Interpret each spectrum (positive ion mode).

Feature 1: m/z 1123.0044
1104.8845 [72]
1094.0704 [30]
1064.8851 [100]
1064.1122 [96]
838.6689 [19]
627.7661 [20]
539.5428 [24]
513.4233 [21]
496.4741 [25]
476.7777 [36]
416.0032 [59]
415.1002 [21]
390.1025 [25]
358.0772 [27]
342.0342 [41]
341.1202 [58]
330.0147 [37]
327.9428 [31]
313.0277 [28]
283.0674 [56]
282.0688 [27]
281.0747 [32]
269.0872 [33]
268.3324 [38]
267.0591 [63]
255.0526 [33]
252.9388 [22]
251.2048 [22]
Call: The ion is C76H132NO4+. This ion alone may not settle the call. Some main peaks are unassigned, so the spectrum may be mixed. Elutes at 67.3 min.

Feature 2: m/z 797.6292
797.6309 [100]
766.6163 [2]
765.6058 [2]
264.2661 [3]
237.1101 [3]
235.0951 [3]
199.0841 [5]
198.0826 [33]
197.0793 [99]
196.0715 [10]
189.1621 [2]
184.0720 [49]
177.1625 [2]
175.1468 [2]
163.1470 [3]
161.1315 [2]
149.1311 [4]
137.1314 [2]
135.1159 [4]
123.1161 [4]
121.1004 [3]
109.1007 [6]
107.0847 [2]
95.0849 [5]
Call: Low-mass fragments fit 109.1007 C8H13+, 95.0849 C7H11+. No confident formula. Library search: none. Elutes at 66.9 min.

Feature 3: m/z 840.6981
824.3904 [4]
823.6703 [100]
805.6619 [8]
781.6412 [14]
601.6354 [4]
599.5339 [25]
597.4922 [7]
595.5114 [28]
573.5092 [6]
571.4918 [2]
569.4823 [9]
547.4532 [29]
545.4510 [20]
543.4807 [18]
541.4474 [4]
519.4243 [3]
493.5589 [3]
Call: Best ion formula, uncertain: C53H94NO6+. Elutes at 67.1 min.

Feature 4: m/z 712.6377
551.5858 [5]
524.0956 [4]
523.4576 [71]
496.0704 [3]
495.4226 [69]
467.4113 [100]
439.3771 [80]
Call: The ion is C43H86NO6+. Elutes at 66.8 min.

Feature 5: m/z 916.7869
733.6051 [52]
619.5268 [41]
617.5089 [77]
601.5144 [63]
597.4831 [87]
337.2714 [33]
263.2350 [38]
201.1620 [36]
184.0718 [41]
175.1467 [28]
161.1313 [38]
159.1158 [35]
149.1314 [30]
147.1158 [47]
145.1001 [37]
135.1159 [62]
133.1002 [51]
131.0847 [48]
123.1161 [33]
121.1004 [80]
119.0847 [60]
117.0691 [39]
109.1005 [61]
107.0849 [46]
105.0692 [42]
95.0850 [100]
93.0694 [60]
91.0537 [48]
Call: Low-mass fragments fit 161.1313 C12H17+, 159.1158 C12H15+, 149.1314 C11H17+, 147.1158 C11H15+, 145.1001 C11H13+, 135.1159 C10H15+, 133.1002 C10H13+, 131.0847 C10H11+, 123.1161 C9H15+, 121.1004 C9H13+, 119.0847 C9H11+, 117.0691 C9H9+, 109.1005 C8H13+, 107.0849 C8H11+, 105.0692 C8H9+, 95.0850 C7H11+, 93.0694 C7H9+, 91.0537 C7H7+. Commonly read as 91.0537 (benzyl or tropylium), though other structures fit. No confident formula. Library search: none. Elutes at 67.0 min.

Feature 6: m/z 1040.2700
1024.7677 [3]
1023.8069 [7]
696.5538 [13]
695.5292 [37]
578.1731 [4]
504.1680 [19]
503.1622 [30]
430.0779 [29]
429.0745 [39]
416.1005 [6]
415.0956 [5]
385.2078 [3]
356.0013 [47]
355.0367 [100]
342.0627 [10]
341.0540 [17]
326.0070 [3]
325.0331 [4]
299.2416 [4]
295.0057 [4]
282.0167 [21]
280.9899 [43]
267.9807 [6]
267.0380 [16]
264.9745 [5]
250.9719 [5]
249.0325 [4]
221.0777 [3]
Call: Likely siloxane background ion. This scan alone may not settle the call. Elutes at 67.2 min.

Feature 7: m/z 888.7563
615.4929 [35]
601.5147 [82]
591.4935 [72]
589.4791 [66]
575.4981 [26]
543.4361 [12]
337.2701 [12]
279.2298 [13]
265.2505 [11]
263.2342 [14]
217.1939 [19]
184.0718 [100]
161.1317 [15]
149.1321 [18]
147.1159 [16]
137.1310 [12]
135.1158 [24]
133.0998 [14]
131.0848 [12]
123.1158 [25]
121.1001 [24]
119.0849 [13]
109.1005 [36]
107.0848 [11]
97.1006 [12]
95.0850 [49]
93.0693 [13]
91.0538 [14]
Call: Low-mass fragments fit 161.1317 C12H17+, 147.1159 C11H15+, 137.1310 C10H17+, 135.1158 C10H15+, 133.0998 C10H13+, 131.0848 C10H11+, 123.1158 C9H15+, 121.1001 C9H13+, 119.0849 C9H11+, 109.1005 C8H13+, 107.0848 C8H11+, 97.1006 C7H13+, 95.0850 C7H11+, 93.0693 C7H9+, 91.0538 C7H7+. No confident formula. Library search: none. Elutes at 66.3 min.

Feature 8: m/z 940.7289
924.6952 [91]
923.7928 [8]
909.7781 [5]
906.7916 [9]
882.5945 [15]
881.5873 [8]
758.6294 [2]
648.5125 [20]
647.6251 [11]
646.5734 [10] "C41H76NO4+"
645.4960 [5]
644.4841 [14] "C39H66NO6+"
643.6085 [11]
624.4831 [4]
623.4082 [5]
622.4804 [100] "C40H64NO4+"
621.5045 [64] "C38H69O6+"
620.4513 [7]
619.5259 [3]
598.5023 [4] "C35H68NO6+"
597.5566 [4] "C41H73O2+"
596.4907 [64] "C43H64O+•"
595.4858 [40]
338.2111 [13]
337.2437 [20]
335.2526 [2]
285.2134 [3]
267.1614 [5]
Call: The ion is C61H98NO6+. Likely class: Glycerolipids. This scan alone may not settle the call. Elutes at 66.9 min.

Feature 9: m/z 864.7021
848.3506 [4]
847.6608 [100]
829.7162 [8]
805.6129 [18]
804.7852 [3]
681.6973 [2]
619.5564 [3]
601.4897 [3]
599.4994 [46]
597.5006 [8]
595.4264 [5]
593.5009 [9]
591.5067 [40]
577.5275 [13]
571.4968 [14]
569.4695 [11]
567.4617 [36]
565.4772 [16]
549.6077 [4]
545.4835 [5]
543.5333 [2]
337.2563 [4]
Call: The ion is C55H94NO6+. This scan alone may not settle the call. Elutes at 66.5 min.

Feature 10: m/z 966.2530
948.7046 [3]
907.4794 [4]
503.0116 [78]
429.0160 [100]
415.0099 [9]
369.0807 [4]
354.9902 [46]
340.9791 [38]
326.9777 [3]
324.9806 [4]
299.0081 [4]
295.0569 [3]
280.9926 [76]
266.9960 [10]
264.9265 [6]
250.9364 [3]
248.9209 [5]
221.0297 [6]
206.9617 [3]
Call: Likely siloxane background ion. This scan alone may not settle the call. Elutes at 66.3 min.

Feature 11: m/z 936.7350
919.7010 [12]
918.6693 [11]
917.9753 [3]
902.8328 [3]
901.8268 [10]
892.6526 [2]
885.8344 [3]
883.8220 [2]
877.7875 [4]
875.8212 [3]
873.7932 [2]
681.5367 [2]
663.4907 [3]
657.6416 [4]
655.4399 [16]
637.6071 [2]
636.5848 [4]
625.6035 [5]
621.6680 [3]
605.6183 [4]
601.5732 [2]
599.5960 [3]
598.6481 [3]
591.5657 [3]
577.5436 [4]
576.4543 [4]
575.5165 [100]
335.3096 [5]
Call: Best ion formula, uncertain: C55H103NO8P+. Elutes at 67.0 min.

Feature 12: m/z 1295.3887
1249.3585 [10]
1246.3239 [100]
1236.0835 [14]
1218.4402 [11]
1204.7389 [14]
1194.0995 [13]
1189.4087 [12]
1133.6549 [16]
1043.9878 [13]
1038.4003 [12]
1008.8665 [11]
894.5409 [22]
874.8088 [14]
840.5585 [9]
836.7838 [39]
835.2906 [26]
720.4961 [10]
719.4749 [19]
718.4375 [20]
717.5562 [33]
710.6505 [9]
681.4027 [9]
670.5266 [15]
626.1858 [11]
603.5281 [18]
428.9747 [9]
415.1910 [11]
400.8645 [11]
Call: Best ion formula, uncertain: C60H72NaO30+. Some main peaks are unassigned, so the spectrum may be mixed. Elutes at 66.7 min.

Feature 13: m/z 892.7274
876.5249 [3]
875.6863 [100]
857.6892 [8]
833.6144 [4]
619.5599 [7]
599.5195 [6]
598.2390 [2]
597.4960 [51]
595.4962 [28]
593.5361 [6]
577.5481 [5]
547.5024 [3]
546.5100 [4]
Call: The ion is C57H98NO6+. Some main peaks are unassigned, so the spectrum may be mixed. Elutes at 67.2 min.

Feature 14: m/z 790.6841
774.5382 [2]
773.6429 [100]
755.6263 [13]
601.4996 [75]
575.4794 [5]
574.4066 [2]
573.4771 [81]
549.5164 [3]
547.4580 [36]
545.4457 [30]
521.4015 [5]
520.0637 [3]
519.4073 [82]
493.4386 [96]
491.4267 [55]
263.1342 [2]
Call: Best ion formula, uncertain: C49H92NO6+. Elutes at 67.3 min.

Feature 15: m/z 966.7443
949.7334 [58]
931.7898 [3]
669.5023 [14] "C42H69O6+"
649.5630 [4]
647.5034 [99] "C46H65NO+•"
645.5576 [6] "C45H73O2+"
623.5963 [6]
622.4353 [3]
621.5029 [100] "C38H69O6+"
385.3027 [3]
337.2488 [21]
311.1761 [3]
293.1770 [2]
285.2470 [3]
267.1643 [4]
Call: The ion is C63H100NO6+. Likely class: Glycerolipids. This scan alone may not settle the call. Elutes at 67.3 min.

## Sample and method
Sample origin: Mus musculus
Method: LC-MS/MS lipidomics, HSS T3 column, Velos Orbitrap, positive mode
Material: lung
Strain: C57BL/6J
Project: Lipidomics reveals dramatic lipid compositional changes in the maturing postnatal lung
